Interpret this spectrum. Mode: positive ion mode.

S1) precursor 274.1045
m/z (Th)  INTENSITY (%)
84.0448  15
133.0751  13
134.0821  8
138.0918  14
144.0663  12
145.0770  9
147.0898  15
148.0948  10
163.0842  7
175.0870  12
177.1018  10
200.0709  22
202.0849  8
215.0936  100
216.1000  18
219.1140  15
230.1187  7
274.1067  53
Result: Tentative composition C15H16NO4+. Estimated probability 0.78. Retention 0.4 min.

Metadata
Source given for the study: food metagenome
Acquired on: maXis
Study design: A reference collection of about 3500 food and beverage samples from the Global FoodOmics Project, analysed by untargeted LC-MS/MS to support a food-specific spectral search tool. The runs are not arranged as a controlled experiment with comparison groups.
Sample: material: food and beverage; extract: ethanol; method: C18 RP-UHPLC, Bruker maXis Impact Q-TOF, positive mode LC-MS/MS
Data set: Global Foodomics dataset 3500
Keywords: food
Repository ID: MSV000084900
